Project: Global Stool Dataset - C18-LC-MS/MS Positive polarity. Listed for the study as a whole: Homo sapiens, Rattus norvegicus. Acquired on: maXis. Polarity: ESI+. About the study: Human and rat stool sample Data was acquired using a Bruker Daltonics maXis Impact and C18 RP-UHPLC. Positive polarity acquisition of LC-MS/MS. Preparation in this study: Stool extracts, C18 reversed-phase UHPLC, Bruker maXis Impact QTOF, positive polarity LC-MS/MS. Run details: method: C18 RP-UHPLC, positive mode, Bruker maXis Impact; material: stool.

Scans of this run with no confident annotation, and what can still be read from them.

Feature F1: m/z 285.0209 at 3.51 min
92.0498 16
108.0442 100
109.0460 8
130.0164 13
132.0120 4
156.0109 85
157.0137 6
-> Fragments: 156.0109 C6H6NO2S+, 130.0164 C4H5ClN3+, 108.0442 C6H6NO+, 92.0498 C6H6N+. [M+H]+ of C10H9ClN4O2S, probably Sulfachloropyridazine, Nc1ccc(S(=O)(=O)Nc2ccc(Cl)nn2)cc1. Confidence 0.90.
Possible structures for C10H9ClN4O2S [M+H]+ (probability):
  0.90 Sulfachloropyridazine, Nc1ccc(S(=O)(=O)Nc2ccc(Cl)nn2)cc1
  0.04 Sulfaclozine, Nc1ccc(S(=O)(=O)Nc2cncc(Cl)n2)cc1
  0.06 something else

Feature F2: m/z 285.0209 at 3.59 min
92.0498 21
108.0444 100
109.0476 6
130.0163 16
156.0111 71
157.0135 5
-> Peaks explained: 156.0111 C6H6NO2S+, 108.0444 C6H6NO+. [M+H]+ of C10H9ClN4O2S, probably Sulfachloropyridazine, Nc1ccc(S(=O)(=O)Nc2ccc(Cl)nn2)cc1. Likely class: Benzene and substituted derivatives. Confidence 0.90.
Possible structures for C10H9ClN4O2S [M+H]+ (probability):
  0.90 Sulfachloropyridazine, Nc1ccc(S(=O)(=O)Nc2ccc(Cl)nn2)cc1
  0.04 Sulfaclozine, Nc1ccc(S(=O)(=O)Nc2cncc(Cl)n2)cc1
  0.06 something else

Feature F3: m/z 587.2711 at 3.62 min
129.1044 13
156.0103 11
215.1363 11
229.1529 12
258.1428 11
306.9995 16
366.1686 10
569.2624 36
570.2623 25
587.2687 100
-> Not annotated.

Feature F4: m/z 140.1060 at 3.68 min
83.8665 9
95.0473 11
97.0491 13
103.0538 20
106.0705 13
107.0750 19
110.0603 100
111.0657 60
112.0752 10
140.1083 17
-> Best ion formula, uncertain: C8H14NO+. The call may need more than this one scan. Some main peaks are unassigned, so the spectrum may be mixed.

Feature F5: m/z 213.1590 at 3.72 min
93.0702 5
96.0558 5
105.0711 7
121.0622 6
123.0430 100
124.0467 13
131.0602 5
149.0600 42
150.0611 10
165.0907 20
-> Fragments with one fitting formula: 93.0702 C7H9+.

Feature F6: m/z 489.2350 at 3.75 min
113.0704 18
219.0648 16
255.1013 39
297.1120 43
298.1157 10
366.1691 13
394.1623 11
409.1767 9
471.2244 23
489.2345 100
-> Formula candidates: C27H34N2NaO5+, score 0.25; C22H38N2O8P+, score 0.08. Losses from the precursor: H2O to 471.2244. Fragments with one fitting formula: 113.0704 C5H9N2O+.

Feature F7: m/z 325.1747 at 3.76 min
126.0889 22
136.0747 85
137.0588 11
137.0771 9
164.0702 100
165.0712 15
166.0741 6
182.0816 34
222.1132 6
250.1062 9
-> Best ion formula, uncertain: C16H25N2O5+. The call may need more than this one scan. Confidence 0.71.

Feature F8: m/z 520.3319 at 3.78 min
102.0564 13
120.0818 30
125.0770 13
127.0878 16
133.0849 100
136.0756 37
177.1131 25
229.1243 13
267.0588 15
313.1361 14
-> Best ion formula, uncertain: C22H50NO12+.

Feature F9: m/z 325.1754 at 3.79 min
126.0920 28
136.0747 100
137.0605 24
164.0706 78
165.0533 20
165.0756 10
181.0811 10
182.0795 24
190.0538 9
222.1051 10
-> Best ion formula, uncertain: C16H25N2O5+. The call may need more than this one scan. Confidence 0.68.

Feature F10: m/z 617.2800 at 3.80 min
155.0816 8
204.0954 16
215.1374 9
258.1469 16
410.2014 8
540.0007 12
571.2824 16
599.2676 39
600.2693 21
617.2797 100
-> Losses from the precursor: H2O to 599.2676.

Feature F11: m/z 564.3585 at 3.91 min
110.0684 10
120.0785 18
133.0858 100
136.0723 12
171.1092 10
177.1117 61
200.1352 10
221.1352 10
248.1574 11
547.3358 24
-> Assigned ions: 177.1117 C8H17O4+, 133.0858 C6H13O3+. [M+NH4]+ of C24H50O13, probably dodecaethylene glycol, OCCOCCOCCOCCOCCOCCOCCOCCOCCOCCOCCOCCO. Confidence 0.82.
Possible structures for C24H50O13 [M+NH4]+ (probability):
  0.82 dodecaethylene glycol, OCCOCCOCCOCCOCCOCCOCCOCCOCCOCCOCCOCCO
  0.18 something else

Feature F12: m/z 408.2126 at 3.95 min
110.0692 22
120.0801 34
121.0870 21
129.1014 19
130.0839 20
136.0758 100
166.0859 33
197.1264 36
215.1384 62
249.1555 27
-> C20H30N3O6+; most likely C20H29N3O6 as [M+H]+. No structure assigned. A better scan would help confirm this. Confidence 0.73.
Possible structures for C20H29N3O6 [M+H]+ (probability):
  0.12 Glu-Ile-Phe, CCC(C)C(NC(=O)C(N)CCC(=O)O)C(=O)NC(Cc1ccccc1)C(=O)O
  0.06 Glu-Leu-Phe, CC(C)CC(NC(=O)C(N)CCC(=O)O)C(=O)NC(Cc1ccccc1)C(=O)O
  0.82 something else

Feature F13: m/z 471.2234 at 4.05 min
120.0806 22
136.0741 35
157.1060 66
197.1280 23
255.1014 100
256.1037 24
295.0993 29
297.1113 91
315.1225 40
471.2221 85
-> C24H31N4O6+; most likely C24H30N4O6 as [M+H]+. No structure assigned. A better scan would help confirm this. Confidence 0.86.

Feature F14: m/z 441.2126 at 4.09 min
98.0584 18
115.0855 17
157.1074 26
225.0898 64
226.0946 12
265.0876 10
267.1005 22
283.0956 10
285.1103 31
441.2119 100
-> Formula candidates: C23H29N4O5+, score 0.74. The first would be C23H28N4O5 as [M+H]+. Assuming C23H29N4O5+: main product ions: 285.1103 C17H17O4+, 225.0898 C15H13O2+.

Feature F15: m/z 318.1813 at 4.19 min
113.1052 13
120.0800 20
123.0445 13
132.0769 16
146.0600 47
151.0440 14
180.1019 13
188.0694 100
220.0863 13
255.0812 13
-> Fragment formulas: 188.0694 C11H10NO2+, 146.0600 C9H8NO+, 120.0800 C8H10N+. C17H24N3O3+; most likely C17H23N3O3 as [M+H]+. No structure assigned. Confidence 0.79.

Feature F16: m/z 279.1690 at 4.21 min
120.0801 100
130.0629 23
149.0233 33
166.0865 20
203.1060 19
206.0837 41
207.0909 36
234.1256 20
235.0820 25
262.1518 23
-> Main product ions: 203.1060 C13H15O2+, 166.0865 C9H12NO2+, 149.0233 C8H5O3+, 120.0801 C8H10N+. Best ion formula, uncertain: C15H23N2O3+.

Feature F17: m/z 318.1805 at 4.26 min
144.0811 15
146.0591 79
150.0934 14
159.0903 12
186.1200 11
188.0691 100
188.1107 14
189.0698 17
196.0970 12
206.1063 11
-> Main product ions: 188.0691 C11H10NO2+, 146.0591 C9H8NO+, 144.0811 C10H10N+. Best ion formula, uncertain: C17H24N3O3+. Confidence 0.53.

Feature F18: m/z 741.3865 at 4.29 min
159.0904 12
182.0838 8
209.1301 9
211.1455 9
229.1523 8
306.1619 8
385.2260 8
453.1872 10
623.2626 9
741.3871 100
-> Tentatively CCC(C)C(NC(=O)C1CCCN1C(=O)CNC(=O)C1CCCN1C(=O)C(N)Cc1ccccc1)C(=O)N1CCCC1C(=O)NC(CC(N)=O)C(=O)O or a related isomer (C36H52N8O9, [M+H]+). A better scan would help confirm this. Confidence 0.56.
Possible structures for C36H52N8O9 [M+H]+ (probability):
  0.56 CCC(C)C(NC(=O)C1CCCN1C(=O)CNC(=O)C1CCCN1C(=O)C(N)Cc1ccccc1)C(=O)N1CCCC1C(=O)NC(CC(N)=O)C(=O)O
  0.44 something else

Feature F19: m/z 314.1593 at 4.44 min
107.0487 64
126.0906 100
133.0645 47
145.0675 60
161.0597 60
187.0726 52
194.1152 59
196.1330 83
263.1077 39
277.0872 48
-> Assigned ions: 196.1330 C11H18NO2+, 161.0597 C10H9O2+, 126.0906 C7H12NO+, 107.0487 C7H7O+. Best ion formula, uncertain: C15H24NO6+.

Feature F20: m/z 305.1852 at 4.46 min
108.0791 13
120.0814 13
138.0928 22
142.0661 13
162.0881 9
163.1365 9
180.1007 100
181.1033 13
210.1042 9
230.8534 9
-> Best ion formula, uncertain: C17H25N2O3+. Confidence 0.57.

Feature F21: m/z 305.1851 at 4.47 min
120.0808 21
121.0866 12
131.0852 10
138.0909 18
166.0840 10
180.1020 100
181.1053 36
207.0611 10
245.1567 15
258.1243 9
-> Main product ions: 180.1020 C10H14NO2+, 138.0909 C8H12NO+, 120.0808 C8H10N+. C17H25N2O3+; most likely C17H24N2O3 as [M+H]+. No structure assigned. Confidence 0.80.

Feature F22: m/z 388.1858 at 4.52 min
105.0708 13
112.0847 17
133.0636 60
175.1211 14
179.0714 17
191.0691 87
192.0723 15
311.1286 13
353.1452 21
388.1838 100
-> Fragments: 191.0691 C11H11O3+, 133.0636 C9H9O+. Best ion formula, uncertain: C20H26N3O5+. Confidence 0.57.

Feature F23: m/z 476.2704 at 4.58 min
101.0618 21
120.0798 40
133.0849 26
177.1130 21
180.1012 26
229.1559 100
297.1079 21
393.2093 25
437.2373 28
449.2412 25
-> Fragments with one fitting formula: 120.0798 C8H10N+.

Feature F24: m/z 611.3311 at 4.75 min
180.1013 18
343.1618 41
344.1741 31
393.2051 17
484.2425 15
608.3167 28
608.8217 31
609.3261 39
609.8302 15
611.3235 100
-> No annotation.

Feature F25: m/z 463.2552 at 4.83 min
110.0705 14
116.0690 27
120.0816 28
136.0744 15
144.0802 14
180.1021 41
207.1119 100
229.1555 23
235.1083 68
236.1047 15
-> Fragments with one fitting formula: 144.0802 C10H10N+, 110.0705 C5H8N3+.

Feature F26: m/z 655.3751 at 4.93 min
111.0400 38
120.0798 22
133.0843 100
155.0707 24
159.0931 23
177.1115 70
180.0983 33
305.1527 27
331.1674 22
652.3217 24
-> Fragments with one fitting formula: 120.0798 C8H10N+.

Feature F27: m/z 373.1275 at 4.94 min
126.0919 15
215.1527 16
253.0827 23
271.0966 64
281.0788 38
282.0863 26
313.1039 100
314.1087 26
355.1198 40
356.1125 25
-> Assigned ions: 281.0788 C17H13O4+, 271.0966 C16H15O4+. Composition C20H21O7+; not identified further. Some main peaks are unassigned, so the spectrum may be mixed.

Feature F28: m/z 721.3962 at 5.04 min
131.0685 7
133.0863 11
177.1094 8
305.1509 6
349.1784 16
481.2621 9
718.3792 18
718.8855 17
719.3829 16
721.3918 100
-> Best ion formula, uncertain: C43H53N4O6+. A better scan would help confirm this. Confidence 0.71.

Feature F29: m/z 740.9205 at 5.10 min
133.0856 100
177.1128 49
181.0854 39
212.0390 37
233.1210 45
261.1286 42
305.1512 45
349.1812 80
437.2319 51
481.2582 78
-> Fragments with one fitting formula: 133.0856 C6H13O3+.

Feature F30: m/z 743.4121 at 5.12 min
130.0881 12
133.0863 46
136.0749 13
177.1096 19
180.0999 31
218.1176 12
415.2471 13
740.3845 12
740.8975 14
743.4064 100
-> No annotation.

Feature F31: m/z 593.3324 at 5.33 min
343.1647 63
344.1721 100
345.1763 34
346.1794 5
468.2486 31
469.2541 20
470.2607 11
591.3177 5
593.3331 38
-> Peaks explained: 470.2607 C26H36N3O5+, 468.2486 C26H34N3O5+, 343.1647 C19H23N2O4+. C33H45N4O6+; most likely C33H44N4O6 as [M+H]+. No structure assigned. Confidence 0.88.
Possible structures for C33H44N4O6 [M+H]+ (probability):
  0.12 CCC1=C(C)C(=O)NC1CC1=NC(=Cc2[nH]c(CC3NC(=O)C(CC)C3C)c(C)c2CCC(=O)O)C(CCC(=O)O)=C1C (in silico)
  0.04 CCC=C(C)C(Cc1[nH]c(C=C2N=C(CC3NC(=O)C(C)=C3CC)C(C)=C2CCC(=O)O)c(CCC(=O)O)c1C)NC=O
  0.84 something else

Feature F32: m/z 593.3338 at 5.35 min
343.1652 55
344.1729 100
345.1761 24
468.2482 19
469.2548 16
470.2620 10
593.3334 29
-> Assigned ions: 470.2620 C26H36N3O5+, 468.2482 C26H34N3O5+, 344.1729 C22H22N3O+, 343.1652 C19H23N2O4+. C33H45N4O6+; most likely C33H44N4O6 as [M+H]+. No structure assigned. Confidence 0.73.
Possible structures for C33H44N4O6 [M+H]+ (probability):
  0.16 CCC1=C(C)C(Cc2[nH]c(C=C3N=C(CC4NC(=O)C(C)C4CC)C(C)=C3CCC(=O)O)c(CCC(=O)O)c2C)NC1=O (in silico)
  0.84 something else

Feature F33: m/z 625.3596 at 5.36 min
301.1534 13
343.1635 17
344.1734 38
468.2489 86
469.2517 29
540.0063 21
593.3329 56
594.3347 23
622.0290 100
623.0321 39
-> Peaks explained: 593.3329 C33H45N4O6+, 344.1734 C22H22N3O+. C34H49N4O7+; most likely C34H48N4O7 as [M+H]+. No structure assigned. Confidence 0.92.

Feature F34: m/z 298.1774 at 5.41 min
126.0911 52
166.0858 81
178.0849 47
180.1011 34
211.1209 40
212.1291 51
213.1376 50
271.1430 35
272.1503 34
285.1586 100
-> Fragments with one fitting formula: 126.0911 C7H12NO+.
